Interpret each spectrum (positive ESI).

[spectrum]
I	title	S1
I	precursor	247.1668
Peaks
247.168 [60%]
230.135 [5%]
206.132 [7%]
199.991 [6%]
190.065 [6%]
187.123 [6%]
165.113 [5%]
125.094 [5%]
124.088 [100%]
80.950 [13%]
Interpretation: Best ion formula, uncertain: C12H19N6+. This scan alone may not settle the call. RT 783 s.

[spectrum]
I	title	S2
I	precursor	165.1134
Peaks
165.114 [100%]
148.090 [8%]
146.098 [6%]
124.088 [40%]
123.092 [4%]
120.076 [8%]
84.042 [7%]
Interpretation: Best ion formula, uncertain: C8H13N4+. This scan alone may not settle the call. RT 784 s.

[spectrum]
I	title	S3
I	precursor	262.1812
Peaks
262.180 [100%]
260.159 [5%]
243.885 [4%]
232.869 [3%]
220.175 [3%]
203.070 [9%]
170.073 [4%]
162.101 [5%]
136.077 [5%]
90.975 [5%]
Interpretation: Best ion formula, uncertain: C16H24NO2+. This scan alone may not settle the call. RT 787 s.

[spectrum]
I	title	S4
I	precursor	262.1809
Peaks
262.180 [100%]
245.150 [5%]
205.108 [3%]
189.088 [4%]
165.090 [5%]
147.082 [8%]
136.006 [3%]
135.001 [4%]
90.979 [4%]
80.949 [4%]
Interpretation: Best ion formula, uncertain: C16H24NO2+. This scan alone may not settle the call. RT 789 s.

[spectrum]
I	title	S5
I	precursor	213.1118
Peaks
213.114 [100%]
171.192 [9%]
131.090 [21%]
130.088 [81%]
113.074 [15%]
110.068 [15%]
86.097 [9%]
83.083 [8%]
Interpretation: Best ion formula, uncertain: C12H13N4+. This scan alone may not settle the call. RT 796 s.

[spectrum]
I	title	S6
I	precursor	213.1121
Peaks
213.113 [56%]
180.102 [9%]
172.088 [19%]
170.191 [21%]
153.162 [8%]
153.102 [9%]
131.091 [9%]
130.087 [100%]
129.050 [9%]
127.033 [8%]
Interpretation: Best ion formula, uncertain: C12H13N4+. This scan alone may not settle the call. RT 797 s.

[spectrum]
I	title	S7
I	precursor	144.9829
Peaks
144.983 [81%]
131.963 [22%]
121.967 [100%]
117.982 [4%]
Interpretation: Likely inorganic or metal-containing ion. This scan alone may not settle the call. (p = 0.70). RT 804 s.

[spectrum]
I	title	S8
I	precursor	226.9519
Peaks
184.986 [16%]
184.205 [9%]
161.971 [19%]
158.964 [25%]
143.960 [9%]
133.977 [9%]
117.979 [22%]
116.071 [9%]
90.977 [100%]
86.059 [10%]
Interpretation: Likely inorganic or metal-containing ion. This scan alone may not settle the call. (p = 0.78). RT 805 s.

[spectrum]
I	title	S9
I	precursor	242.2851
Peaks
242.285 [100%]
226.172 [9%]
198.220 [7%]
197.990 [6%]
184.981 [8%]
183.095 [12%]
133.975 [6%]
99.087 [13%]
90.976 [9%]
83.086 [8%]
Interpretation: Best ion formula, uncertain: C16H36N+. This scan alone may not settle the call. RT 805 s.

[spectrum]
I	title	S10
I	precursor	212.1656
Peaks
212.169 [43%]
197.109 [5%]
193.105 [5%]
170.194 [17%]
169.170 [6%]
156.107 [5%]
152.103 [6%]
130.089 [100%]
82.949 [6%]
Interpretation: Ion formula C12H22NO2+; adduct and structure open. This scan alone may not settle the call. Some main peaks are unassigned, so the spectrum may be mixed. RT 806 s.

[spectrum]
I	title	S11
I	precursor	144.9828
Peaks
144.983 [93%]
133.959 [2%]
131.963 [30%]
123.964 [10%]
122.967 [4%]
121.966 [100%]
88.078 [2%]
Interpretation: Likely inorganic or metal-containing ion. (p = 0.80). RT 807 s.

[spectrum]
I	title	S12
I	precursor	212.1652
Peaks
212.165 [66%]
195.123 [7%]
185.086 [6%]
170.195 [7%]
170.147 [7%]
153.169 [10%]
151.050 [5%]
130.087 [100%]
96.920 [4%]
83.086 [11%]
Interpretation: Ion C12H22NO2+, likely [M+H]+ of C12H21NO2; structure open. This scan alone may not settle the call. (p = 0.78). RT 807 s.
Possible structures for C12H21NO2 [M+H]+ (probability): 1-(cyclohexylamino)cyclopentane-1-carboxylic acid, O=C(O)C1(NC2CCCCC2)CCCC1, p=0.41; cyclohexyl piperidine-2-carboxylate, O=C(OC1CCCCC1)C1CCCCN1, p=0.03; none of these, p=0.56
Peak formulas, by exact mass: 83.086: C6H11+; 130.087: C6H12NO2+; 212.165: C12H22NO2+ precursor

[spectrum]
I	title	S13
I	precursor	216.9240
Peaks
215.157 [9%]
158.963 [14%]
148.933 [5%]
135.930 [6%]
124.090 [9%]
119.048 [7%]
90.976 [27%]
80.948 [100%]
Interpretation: Reads as salt cluster ion (C2H2O4ClNa4+). (p = 0.97). RT 808 s.

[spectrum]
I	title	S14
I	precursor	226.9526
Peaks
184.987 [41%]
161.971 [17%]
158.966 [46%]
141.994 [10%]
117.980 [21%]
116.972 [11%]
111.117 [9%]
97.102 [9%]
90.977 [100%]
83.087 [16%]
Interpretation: Likely inorganic or metal-containing ion. (p = 0.80). RT 808 s.

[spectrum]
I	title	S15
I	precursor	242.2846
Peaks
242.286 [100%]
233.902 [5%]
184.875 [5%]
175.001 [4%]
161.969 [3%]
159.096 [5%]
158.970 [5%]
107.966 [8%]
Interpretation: Best ion formula, uncertain: C16H36N+. RT 808 s.

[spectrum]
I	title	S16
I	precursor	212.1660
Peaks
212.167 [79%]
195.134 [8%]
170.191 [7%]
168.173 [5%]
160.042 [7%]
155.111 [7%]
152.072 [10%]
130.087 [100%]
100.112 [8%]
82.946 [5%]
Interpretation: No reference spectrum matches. Candidate ion formulas, none certain: C12H22NO2+ 0.35. RT 809 s.

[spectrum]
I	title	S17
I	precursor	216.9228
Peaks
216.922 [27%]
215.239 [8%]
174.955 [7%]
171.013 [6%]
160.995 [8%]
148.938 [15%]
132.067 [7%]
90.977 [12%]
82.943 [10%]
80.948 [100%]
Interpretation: Reads as salt cluster ion (C2H2O4ClNa4+). This scan alone may not settle the call. (p = 0.95). RT 809 s.

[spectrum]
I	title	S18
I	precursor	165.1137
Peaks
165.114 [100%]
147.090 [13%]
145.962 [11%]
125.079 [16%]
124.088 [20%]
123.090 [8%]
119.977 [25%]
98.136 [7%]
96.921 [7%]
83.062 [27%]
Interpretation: Best ion formula, uncertain: C8H13N4+. This scan alone may not settle the call. RT 813 s.

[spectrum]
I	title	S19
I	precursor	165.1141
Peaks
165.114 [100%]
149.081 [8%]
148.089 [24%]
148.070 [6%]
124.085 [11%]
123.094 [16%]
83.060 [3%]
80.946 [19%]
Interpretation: Best ion formula, uncertain: C8H13N4+. This scan alone may not settle the call. RT 814 s.

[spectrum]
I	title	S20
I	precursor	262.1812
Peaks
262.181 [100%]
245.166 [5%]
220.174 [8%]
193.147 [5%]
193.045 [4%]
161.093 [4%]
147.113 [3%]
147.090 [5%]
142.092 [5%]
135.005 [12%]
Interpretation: Best ion formula, uncertain: C16H24NO2+. This scan alone may not settle the call. RT 821 s.

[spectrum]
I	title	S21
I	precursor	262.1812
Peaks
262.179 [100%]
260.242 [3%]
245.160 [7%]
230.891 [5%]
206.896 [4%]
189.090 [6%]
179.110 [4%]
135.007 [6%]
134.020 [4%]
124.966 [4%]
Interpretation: Best ion formula, uncertain: C16H24NO2+. This scan alone may not settle the call. RT 823 s.

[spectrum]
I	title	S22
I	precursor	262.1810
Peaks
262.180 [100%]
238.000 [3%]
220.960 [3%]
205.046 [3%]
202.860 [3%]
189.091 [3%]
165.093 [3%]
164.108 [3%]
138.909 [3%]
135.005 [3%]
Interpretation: Best ion formula, uncertain: C16H24NO2+. This scan alone may not settle the call. RT 824 s.

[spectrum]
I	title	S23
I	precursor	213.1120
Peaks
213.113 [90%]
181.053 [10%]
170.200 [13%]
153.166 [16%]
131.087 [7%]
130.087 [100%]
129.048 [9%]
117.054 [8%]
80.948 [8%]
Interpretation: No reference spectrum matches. No confident formula. RT 830 s.

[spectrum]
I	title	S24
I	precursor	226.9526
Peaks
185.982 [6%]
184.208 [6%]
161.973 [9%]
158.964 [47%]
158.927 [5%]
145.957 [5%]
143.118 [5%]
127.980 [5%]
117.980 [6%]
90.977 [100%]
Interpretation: Likely inorganic or metal-containing ion. (p = 0.80). RT 837 s.

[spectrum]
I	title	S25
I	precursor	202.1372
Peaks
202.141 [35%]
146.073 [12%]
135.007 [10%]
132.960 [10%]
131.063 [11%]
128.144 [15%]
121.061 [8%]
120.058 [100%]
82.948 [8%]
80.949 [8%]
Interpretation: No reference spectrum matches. Candidate ion formulas, none certain: C9H20N3S+ 0.12. Precursor loses C4H8 to 146.073. RT 838 s.

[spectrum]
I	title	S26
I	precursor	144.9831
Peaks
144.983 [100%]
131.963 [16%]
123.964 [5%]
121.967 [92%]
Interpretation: Likely inorganic or metal-containing ion. This scan alone may not settle the call. (p = 0.70). RT 838 s.

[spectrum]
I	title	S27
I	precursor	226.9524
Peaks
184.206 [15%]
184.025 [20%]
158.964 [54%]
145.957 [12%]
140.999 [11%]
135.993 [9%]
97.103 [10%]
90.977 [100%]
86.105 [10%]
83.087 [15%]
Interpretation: Reads as salt cluster ion (C3H3O6Na4+). This scan alone may not settle the call. (p = 0.95). RT 838 s.

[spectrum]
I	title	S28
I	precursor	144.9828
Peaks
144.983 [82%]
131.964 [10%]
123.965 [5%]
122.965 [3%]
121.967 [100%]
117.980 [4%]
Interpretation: Likely inorganic or metal-containing ion. This scan alone may not settle the call. (p = 0.74). RT 839 s.

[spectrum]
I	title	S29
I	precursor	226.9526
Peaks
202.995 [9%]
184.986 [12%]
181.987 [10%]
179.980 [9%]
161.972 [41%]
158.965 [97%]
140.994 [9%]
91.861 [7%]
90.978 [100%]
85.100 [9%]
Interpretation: Likely inorganic or metal-containing ion. (p = 0.80). RT 839 s.

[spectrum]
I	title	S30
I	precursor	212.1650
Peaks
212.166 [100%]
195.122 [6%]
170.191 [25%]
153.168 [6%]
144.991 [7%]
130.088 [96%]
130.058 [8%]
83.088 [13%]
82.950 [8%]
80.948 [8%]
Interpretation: Ion formula C12H22NO2+; adduct and structure open. This scan alone may not settle the call. RT 840 s.

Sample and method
Instrument: maXis
Run details: run type: blank
Study: CalTech murine model autism study
